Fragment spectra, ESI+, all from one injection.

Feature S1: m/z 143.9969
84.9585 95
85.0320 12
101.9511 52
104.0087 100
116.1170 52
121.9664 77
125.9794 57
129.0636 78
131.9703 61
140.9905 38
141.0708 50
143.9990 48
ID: Unassigned. RT 291 s.

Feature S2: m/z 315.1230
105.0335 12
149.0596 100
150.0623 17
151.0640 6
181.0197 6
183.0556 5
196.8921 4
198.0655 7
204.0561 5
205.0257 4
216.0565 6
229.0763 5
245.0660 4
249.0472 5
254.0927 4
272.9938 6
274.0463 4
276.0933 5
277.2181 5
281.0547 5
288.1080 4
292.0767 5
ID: Main product ions: 149.0596 C9H9O2+, 105.0335 C7H5O+. [M+H]+ of C18H18O5; a weak lead is Diethylene glycol dibenzoate, O=C(OCCOCCOC(=O)c1ccccc1)c1ccccc1 or something close to it. Estimated probability 0.57. RT 296 s.
Structure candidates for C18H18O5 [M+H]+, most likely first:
Diethylene glycol dibenzoate, O=C(OCCOCCOC(=O)c1ccccc1)c1ccccc1 0.43
something else 0.57

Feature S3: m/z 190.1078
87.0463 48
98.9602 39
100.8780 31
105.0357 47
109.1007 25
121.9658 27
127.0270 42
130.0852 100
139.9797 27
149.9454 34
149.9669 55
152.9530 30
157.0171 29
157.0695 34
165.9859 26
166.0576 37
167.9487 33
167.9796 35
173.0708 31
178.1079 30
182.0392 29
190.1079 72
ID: Ion formula probably C8H16NO4+. Some main peaks are unassigned, so the spectrum may be mixed. RT 285 s.

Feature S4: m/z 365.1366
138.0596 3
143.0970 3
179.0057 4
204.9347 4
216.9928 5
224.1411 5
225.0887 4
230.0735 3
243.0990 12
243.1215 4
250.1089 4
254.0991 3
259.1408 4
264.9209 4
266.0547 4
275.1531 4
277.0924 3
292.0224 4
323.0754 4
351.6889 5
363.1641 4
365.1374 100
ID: The ion is C20H22NaO5+. Another ion of the same compound would help confirm this. RT 293 s.

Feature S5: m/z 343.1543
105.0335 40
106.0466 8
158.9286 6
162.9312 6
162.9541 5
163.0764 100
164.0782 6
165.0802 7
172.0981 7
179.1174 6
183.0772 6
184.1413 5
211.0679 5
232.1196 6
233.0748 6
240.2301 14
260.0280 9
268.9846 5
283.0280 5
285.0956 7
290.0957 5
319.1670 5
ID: Tentatively Di(propylene glycol) dibenzoate, CC(COCC(C)OC(=O)c1ccccc1)OC(=O)c1ccccc1 (C20H22O5, [M+H]+). Class: Benzene and substituted derivatives. Estimated probability 0.54. RT 292 s.
Structure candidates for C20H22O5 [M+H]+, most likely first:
Di(propylene glycol) dibenzoate, CC(COCC(C)OC(=O)c1ccccc1)OC(=O)c1ccccc1 0.54
2-(2-benzoyloxypropoxy)propyl benzoate, CC(COC(=O)c1ccccc1)OCC(C)OC(=O)c1ccccc1 0.09
3-(3-benzoyloxypropoxy)propyl benzoate, O=C(OCCCOCCCOC(=O)c1ccccc1)c1ccccc1 0.08
something else 0.29

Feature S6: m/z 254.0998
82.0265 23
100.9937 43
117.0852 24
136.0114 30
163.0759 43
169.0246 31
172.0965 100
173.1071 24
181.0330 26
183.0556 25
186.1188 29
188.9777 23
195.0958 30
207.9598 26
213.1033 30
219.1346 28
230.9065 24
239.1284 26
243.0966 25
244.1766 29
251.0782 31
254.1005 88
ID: Ion formula probably C10H17NNaO5+. This scan alone may not settle the call. Some main peaks are unassigned, so the spectrum may be mixed. RT 270 s.

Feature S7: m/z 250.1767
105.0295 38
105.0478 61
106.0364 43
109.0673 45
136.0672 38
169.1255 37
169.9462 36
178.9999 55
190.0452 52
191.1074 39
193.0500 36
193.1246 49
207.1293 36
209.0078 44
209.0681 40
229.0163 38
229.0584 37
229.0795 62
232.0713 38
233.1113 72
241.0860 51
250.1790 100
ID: Ion formula probably C13H25NNaO2+. Another ion of the same compound would help confirm this. Some main peaks are unassigned, so the spectrum may be mixed. RT 271 s.

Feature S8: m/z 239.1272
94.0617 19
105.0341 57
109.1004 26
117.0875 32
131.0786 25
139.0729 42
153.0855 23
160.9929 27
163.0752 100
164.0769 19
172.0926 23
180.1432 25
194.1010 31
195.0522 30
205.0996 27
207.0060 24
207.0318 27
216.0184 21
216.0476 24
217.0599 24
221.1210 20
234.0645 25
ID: The ion is C13H19O4+. This scan alone may not settle the call. Some main peaks are unassigned, so the spectrum may be mixed. RT 277 s.

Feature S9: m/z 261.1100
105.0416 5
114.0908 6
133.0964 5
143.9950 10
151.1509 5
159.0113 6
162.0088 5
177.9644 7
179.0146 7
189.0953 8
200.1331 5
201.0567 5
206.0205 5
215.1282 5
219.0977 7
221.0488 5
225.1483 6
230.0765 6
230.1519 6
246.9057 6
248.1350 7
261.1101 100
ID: Ion formula probably C13H18NaO4+. Another ion of the same compound would help confirm this. RT 292 s.

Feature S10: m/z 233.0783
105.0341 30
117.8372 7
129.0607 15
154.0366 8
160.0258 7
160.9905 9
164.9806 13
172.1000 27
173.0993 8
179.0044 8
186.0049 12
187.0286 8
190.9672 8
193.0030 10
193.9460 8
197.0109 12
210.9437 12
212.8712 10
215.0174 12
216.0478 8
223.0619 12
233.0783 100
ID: Ion formula probably C11H14NaO4+. Another ion of the same compound would help confirm this. RT 292 s.

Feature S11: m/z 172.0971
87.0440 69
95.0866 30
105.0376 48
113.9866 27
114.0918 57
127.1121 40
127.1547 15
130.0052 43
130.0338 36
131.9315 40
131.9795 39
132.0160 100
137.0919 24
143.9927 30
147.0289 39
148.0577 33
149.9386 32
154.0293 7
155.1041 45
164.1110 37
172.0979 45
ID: Ion formula probably C8H14NO3+. This scan alone may not settle the call. Some main peaks are unassigned, so the spectrum may be mixed. RT 275 s.

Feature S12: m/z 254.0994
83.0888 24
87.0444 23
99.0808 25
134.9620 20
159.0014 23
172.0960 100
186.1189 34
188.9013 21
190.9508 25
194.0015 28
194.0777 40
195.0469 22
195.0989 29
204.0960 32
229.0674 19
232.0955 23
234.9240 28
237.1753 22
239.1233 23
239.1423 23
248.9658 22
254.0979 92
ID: Precursor loses C2H4O2 to 194.0777. By mass alone: 87.0444 C4H7O2+. RT 298 s.

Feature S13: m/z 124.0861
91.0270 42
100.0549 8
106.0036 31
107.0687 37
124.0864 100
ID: Ion formula probably C6H10N3+. This scan alone may not settle the call. RT 276 s.

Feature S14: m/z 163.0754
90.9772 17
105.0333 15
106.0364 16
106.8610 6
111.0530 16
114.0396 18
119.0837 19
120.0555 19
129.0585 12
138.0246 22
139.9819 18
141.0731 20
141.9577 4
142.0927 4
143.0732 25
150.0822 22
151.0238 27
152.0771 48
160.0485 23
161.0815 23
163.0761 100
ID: Ion formula probably C10H11O2+. This scan alone may not settle the call. Some main peaks are unassigned, so the spectrum may be mixed. RT 288 s.

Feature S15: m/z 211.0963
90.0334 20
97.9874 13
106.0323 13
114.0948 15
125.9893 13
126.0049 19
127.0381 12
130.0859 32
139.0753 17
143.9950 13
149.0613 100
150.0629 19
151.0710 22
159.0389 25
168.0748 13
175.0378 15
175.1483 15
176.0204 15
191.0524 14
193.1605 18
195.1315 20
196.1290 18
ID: The ion is C11H15O4+. This scan alone may not settle the call. Some main peaks are unassigned, so the spectrum may be mixed. RT 282 s.

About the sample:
Source: Homo sapiens
MS platform: maXis (Bruker Daltonics maXis series)
Preparation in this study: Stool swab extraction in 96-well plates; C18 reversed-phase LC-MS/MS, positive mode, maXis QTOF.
Material: human stool
Data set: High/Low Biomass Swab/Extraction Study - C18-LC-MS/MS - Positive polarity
Keywords: HighBiomass, LowBiomass
Accession: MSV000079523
